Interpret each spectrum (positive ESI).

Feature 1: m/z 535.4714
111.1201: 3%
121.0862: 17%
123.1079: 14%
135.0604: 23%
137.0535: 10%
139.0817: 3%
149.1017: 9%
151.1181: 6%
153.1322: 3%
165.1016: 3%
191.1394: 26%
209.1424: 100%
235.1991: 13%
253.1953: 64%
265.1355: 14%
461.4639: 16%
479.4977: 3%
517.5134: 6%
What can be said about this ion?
The ion is C34H63O4+. This scan alone may not settle the call. It comes off at 829 s.

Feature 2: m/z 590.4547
104.1068: 100% C5H14NO+
124.9999: 3%
184.0732: 22% C5H15NO4P+
590.4546: 50% precursor
Identity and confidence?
A weak lead: LPC O-24:2, C32H64NO6P, [M+H]+. Estimated probability 0.67. It comes off at 775 s.

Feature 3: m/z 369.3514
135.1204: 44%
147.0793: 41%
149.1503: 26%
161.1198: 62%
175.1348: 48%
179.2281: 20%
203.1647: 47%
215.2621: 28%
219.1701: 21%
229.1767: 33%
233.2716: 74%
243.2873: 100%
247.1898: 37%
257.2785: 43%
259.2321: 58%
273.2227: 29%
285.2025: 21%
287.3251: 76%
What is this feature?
The ion is C27H45+. This scan alone may not settle the call. Some main peaks are unassigned, so the spectrum may be mixed. It comes off at 805 s.

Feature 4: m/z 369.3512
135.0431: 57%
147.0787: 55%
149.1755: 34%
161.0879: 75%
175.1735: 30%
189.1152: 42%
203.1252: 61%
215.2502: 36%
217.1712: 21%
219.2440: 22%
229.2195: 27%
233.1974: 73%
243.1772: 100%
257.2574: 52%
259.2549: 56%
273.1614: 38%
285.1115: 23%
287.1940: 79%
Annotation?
The ion is C27H45+. This scan alone may not settle the call. Some main peaks are unassigned, so the spectrum may be mixed. It comes off at 825 s.

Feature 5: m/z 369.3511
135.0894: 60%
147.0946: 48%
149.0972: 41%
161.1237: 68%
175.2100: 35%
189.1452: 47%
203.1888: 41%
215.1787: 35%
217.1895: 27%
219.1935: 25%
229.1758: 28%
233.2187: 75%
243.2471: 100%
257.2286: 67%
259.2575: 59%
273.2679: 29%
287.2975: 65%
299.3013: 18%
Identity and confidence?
The ion is C27H45+. This scan alone may not settle the call. Some main peaks are unassigned, so the spectrum may be mixed. It comes off at 816 s.

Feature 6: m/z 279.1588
95.0855: 3%
149.0233: 100% C8H5O3+
262.1794: 3%
What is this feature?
Ion C16H23O4+, likely [M+H]+ of C16H22O4; structure open. Likely class: Benzene and substituted derivatives. Estimated probability 0.83. It comes off at 913 s.
Ranked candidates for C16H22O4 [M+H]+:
- Dibutyl phthalate, CCCCOC(=O)c1ccccc1C(=O)OCCCC, p=0.30
- Diisobutyl phthalate, CC(C)COC(=O)c1ccccc1C(=O)OCC(C)C, p=0.07
- Octyl hydrogen phthalate, CCCCCCCCOC(=O)c1ccccc1C(=O)O, p=0.05
- other, p=0.58

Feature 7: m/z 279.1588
149.0232: 100% C8H5O3+
220.9719: 2%
262.1805: 3%
Identity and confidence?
Ion C16H23O4+, likely [M+H]+ of C16H22O4; structure open. Likely class: Benzene and substituted derivatives. This scan alone may not settle the call. Estimated probability 0.72. It comes off at 881 s.
Ranked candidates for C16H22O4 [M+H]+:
- Dibutyl phthalate, CCCCOC(=O)c1ccccc1C(=O)OCCCC, p=0.25
- Diisobutyl phthalate, CC(C)COC(=O)c1ccccc1C(=O)OCC(C)C, p=0.06
- Octyl hydrogen phthalate, CCCCCCCCOC(=O)c1ccccc1C(=O)O, p=0.06
- other, p=0.63

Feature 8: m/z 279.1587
95.0850: 2%
109.1019: 2%
149.0233: 100% C8H5O3+
262.1802: 3%
Best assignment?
Tentatively Dibutyl phthalate, CCCCOC(=O)c1ccccc1C(=O)OCCCC or a related isomer (C16H22O4, [M+H]+). Likely class: Benzene and substituted derivatives. Estimated probability 0.52. It comes off at 870 s.
Ranked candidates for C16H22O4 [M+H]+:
- Dibutyl phthalate, CCCCOC(=O)c1ccccc1C(=O)OCCCC, p=0.52
- Diisobutyl phthalate, CC(C)COC(=O)c1ccccc1C(=O)OCC(C)C, p=0.07
- MEHP, CCCCC(CC)COC(=O)c1ccccc1C(=O)O, p=0.05
- other, p=0.36

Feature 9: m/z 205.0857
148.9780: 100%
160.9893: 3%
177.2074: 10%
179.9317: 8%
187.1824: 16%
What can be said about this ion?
Tentative composition C12H13O3+. This scan alone may not settle the call. Some main peaks are unassigned, so the spectrum may be mixed. It comes off at 875 s.

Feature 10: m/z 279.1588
149.0233: 100% C8H5O3+
262.1808: 3%
Which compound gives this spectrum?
Ion C16H23O4+, likely [M+H]+ of C16H22O4; structure open. Likely class: Benzene and substituted derivatives. Estimated probability 0.77. It comes off at 838 s.
Ranked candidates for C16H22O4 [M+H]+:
- Dibutyl phthalate, CCCCOC(=O)c1ccccc1C(=O)OCCCC, p=0.27
- Diisobutyl phthalate, CC(C)COC(=O)c1ccccc1C(=O)OCC(C)C, p=0.08
- Octyl hydrogen phthalate, CCCCCCCCOC(=O)c1ccccc1C(=O)O, p=0.07
- other, p=0.58

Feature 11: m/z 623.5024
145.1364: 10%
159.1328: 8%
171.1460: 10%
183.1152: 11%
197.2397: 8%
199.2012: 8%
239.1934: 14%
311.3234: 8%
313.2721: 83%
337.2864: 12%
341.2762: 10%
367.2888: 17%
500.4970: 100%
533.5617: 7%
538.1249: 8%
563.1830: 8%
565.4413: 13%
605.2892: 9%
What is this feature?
The ion is C41H67O4+. This scan alone may not settle the call. It comes off at 885 s.

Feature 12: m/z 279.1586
95.0851: 3%
137.1319: 2%
149.0233: 100% C8H5O3+
Annotation?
Tentatively Dibutyl phthalate, CCCCOC(=O)c1ccccc1C(=O)OCCCC or a related isomer (C16H22O4, [M+H]+). Likely class: Benzene and substituted derivatives. Estimated probability 0.52. It comes off at 905 s.
Ranked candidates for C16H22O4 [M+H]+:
- Dibutyl phthalate, CCCCOC(=O)c1ccccc1C(=O)OCCCC, p=0.52
- Diisobutyl phthalate, CC(C)COC(=O)c1ccccc1C(=O)OCC(C)C, p=0.07
- MEHP, CCCCC(CC)COC(=O)c1ccccc1C(=O)O, p=0.05
- other, p=0.36

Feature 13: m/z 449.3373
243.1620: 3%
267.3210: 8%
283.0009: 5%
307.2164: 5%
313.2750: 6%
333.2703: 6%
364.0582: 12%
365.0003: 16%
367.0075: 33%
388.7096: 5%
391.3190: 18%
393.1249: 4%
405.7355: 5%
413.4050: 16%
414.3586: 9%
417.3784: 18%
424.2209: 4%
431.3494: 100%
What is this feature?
Tentative composition C26H45N2O4+. This scan alone may not settle the call. Some main peaks are unassigned, so the spectrum may be mixed. It comes off at 803 s.

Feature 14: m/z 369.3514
95.0853: 5% C7H11+
109.1010: 6% C8H13+
128.9535: 14%
135.1168: 9% C10H15+
147.1168: 13% C11H15+
149.1326: 7% C11H17+
161.1326: 15% C12H17+
175.1481: 7% C13H19+
189.1637: 5% C14H21+
203.1793: 5% C15H23+
215.1796: 5% C16H23+
229.1951: 4% C17H25+
233.2264: 4% C17H29+
243.2111: 6% C18H27+
257.2266: 5% C19H29+
259.2418: 6% C19H31+
287.2732: 4% C21H35+ (loss of C6H10)
369.3514: 100% precursor
Identity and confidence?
[M+H-H2O]+ of C27H46O; best candidate, uncertain: Cholesterol, CC(C)CCCC(C)C1CCC2C3CC=C4CC(O)CCC4(C)C3CCC12C. Likely class: Steroids and steroid derivatives. Estimated probability 0.61. It comes off at 803 s.
Ranked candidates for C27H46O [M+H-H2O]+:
- Cholesterol, CC(C)CCCC(C)C1CCC2C3CC=C4CC(O)CCC4(C)C3CCC12C, p=0.61
- other, p=0.39

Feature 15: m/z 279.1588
95.0856: 4%
149.0233: 100% C8H5O3+
220.9703: 3%
237.1799: 2%
262.1807: 3%
Annotation?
Ion C16H23O4+, likely [M+H]+ of C16H22O4; structure open. Likely class: Benzene and substituted derivatives. Estimated probability 0.83. It comes off at 794 s.
Ranked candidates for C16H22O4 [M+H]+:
- Dibutyl phthalate, CCCCOC(=O)c1ccccc1C(=O)OCCCC, p=0.30
- Diisobutyl phthalate, CC(C)COC(=O)c1ccccc1C(=O)OCC(C)C, p=0.11
- Octyl hydrogen phthalate, CCCCCCCCOC(=O)c1ccccc1C(=O)O, p=0.06
- Butyl isobutyl phthalate, CCCCOC(=O)c1ccccc1C(=O)OCC(C)C, p=0.03
- other, p=0.50

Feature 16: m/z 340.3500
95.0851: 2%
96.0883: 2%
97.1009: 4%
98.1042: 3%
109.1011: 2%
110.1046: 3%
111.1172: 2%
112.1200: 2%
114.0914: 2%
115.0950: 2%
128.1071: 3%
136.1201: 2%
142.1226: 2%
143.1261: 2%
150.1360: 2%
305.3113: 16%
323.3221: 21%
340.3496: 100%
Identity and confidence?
Small ions: 128.1071 C7H14NO+, 114.0914 C6H12NO+, 111.1172 C8H15+, 109.1011 C8H13+, 97.1009 C7H13+, 95.0851 C7H11+. It comes off at 841 s.

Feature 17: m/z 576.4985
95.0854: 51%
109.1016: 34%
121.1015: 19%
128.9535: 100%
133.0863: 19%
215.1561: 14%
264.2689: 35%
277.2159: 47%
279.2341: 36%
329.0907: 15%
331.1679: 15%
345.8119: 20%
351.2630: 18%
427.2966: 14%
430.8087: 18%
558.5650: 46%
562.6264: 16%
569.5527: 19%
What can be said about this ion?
Small ions: 133.0863 C6H13O3+, 121.1015 C9H13+, 109.1016 C8H13+, 95.0854 C7H11+. Commonly read as 133.0863 (polyethylene glycol unit), though other structures fit. It comes off at 781 s.

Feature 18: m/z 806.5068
241.1455: 10%
370.1745: 57% C18H25N3NaO4+
371.1805: 5%
588.3942: 100%
589.3770: 17%
Identity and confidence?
Ion C48H69N3NaO6+, likely [M+Na]+ of C48H69N3O6; structure open. Likely class: Benzene and substituted derivatives. This scan alone may not settle the call. Estimated probability 0.75. It comes off at 867 s.
Ranked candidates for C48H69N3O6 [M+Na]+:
- Irganox 3114, CC(C)(C)c1cc(Cn2c(=O)n(Cc3cc(C(C)(C)C)c(O)c(C(C)(C)C)c3)c(=O)n(Cc3cc(C(C)(C)C)c(O)c(C(C)(C)C)c3)c2=O)cc(C(C)(C)C)c1O, p=0.30
- other, p=0.70

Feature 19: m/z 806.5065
128.9535: 1%
146.9819: 2%
152.0068: 6% C3H3N3NaO3+
184.0732: 5% C10H11NNaO+
219.1743: 4% C15H23O+
241.1562: 4% C15H22NaO+
370.1739: 23% C18H25N3NaO4+
519.4348: 1%
538.4584: 1%
541.4226: 2%
588.3405: 17% C33H47N3NaO5+
662.4485: 1%
665.4109: 1% C46H53N2O2+
724.4868: 1%
806.5075: 100% precursor
What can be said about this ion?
Tentatively CC(C)Cc1cc(Cn2c(=O)n(Cc3cc(CC(C)C)c(O)c(C(C)(C)C)c3)c(=O)n(Cc3cc(CC(C)C)c(O)c(C(C)(C)C)c3)c2=O)cc(C(C)(C)C)c1O or a related isomer (C48H69N3O6, [M+Na]+). Likely class: Benzene and substituted derivatives. Estimated probability 0.50. It comes off at 877 s.
Ranked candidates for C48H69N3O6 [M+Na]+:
- Irganox 3114, CC(C)(C)c1cc(Cn2c(=O)n(Cc3cc(C(C)(C)C)c(O)c(C(C)(C)C)c3)c(=O)n(Cc3cc(C(C)(C)C)c(O)c(C(C)(C)C)c3)c2=O)cc(C(C)(C)C)c1O, p=0.30
- CC(C)Cc1cc(Cn2c(=O)n(Cc3cc(CC(C)C)c(O)c(C(C)(C)C)c3)c(=O)n(Cc3cc(CC(C)C)c(O)c(C(C)(C)C)c3)c2=O)cc(C(C)(C)C)c1O, p=0.03
- other, p=0.67

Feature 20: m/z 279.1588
149.0232: 100% C8H5O3+
262.1800: 3%
What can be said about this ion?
Tentatively Dibutyl phthalate, CCCCOC(=O)c1ccccc1C(=O)OCCCC or a related isomer (C16H22O4, [M+H]+). Likely class: Benzene and substituted derivatives. Estimated probability 0.52. It comes off at 848 s.
Ranked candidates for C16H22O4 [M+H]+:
- Dibutyl phthalate, CCCCOC(=O)c1ccccc1C(=O)OCCCC, p=0.52
- Diisobutyl phthalate, CC(C)COC(=O)c1ccccc1C(=O)OCC(C)C, p=0.07
- MEHP, CCCCC(CC)COC(=O)c1ccccc1C(=O)O, p=0.05
- other, p=0.36

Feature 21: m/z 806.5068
152.0067: 5% C3H3N3NaO3+
219.1745: 4% C15H23O+
241.1565: 4% C15H22NaO+
370.1741: 20% C18H25N3NaO4+
588.3410: 15%
806.5081: 100% precursor
Best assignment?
Tentatively CC(C)Cc1cc(Cn2c(=O)n(Cc3cc(CC(C)C)c(O)c(C(C)(C)C)c3)c(=O)n(Cc3cc(CC(C)C)c(O)c(C(C)(C)C)c3)c2=O)cc(C(C)(C)C)c1O or a related isomer (C48H69N3O6, [M+Na]+). Likely class: Benzene and substituted derivatives. Estimated probability 0.51. It comes off at 866 s.
Ranked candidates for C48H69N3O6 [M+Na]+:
- Irganox 3114, CC(C)(C)c1cc(Cn2c(=O)n(Cc3cc(C(C)(C)C)c(O)c(C(C)(C)C)c3)c(=O)n(Cc3cc(C(C)(C)C)c(O)c(C(C)(C)C)c3)c2=O)cc(C(C)(C)C)c1O, p=0.30
- CC(C)Cc1cc(Cn2c(=O)n(Cc3cc(CC(C)C)c(O)c(C(C)(C)C)c3)c(=O)n(Cc3cc(CC(C)C)c(O)c(C(C)(C)C)c3)c2=O)cc(C(C)(C)C)c1O, p=0.03
- other, p=0.67

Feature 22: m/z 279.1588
95.0855: 9% C7H11+
109.1013: 8% C8H13+
121.0166: 2%
123.1168: 4% C9H15+
149.0233: 100% C8H5O3+
173.1330: 3%
177.1269: 3%
195.1382: 2%
220.9725: 3%
262.1799: 3%
Which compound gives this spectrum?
Tentatively Dibutyl phthalate, CCCCOC(=O)c1ccccc1C(=O)OCCCC or a related isomer (C16H22O4, [M+H]+). Likely class: Benzene and substituted derivatives. Estimated probability 0.51. It comes off at 771 s.
Ranked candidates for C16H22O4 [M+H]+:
- Dibutyl phthalate, CCCCOC(=O)c1ccccc1C(=O)OCCCC, p=0.51
- Diisobutyl phthalate, CC(C)COC(=O)c1ccccc1C(=O)OCC(C)C, p=0.07
- MEHP, CCCCC(CC)COC(=O)c1ccccc1C(=O)O, p=0.05
- other, p=0.37

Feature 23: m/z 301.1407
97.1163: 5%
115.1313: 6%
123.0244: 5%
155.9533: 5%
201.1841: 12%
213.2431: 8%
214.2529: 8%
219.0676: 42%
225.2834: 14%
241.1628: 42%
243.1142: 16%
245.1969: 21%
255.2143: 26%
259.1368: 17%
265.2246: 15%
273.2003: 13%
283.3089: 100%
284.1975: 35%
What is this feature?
The ion is C16H22NaO4+. This ion alone may not settle the call. Some main peaks are unassigned, so the spectrum may be mixed. It comes off at 809 s.

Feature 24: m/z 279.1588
95.0855: 2%
149.0233: 100% C8H5O3+
220.9715: 4%
262.1812: 3%
Best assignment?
Ion C16H23O4+, likely [M+H]+ of C16H22O4; structure open. Likely class: Benzene and substituted derivatives. Estimated probability 0.83. It comes off at 818 s.
Ranked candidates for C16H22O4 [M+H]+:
- Dibutyl phthalate, CCCCOC(=O)c1ccccc1C(=O)OCCCC, p=0.32
- Diisobutyl phthalate, CC(C)COC(=O)c1ccccc1C(=O)OCC(C)C, p=0.11
- Octyl hydrogen phthalate, CCCCCCCCOC(=O)c1ccccc1C(=O)O, p=0.06
- other, p=0.51

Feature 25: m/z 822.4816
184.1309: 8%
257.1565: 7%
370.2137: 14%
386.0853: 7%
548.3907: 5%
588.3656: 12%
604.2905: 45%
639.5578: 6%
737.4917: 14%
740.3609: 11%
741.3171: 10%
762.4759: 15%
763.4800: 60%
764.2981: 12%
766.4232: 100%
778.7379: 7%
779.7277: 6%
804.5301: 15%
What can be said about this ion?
Tentative composition C48H69KN3O6+. This ion alone may not settle the call. It comes off at 881 s.

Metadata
Sample origin: Homo sapiens
MS platform: LTQ Velos ETD
Preparation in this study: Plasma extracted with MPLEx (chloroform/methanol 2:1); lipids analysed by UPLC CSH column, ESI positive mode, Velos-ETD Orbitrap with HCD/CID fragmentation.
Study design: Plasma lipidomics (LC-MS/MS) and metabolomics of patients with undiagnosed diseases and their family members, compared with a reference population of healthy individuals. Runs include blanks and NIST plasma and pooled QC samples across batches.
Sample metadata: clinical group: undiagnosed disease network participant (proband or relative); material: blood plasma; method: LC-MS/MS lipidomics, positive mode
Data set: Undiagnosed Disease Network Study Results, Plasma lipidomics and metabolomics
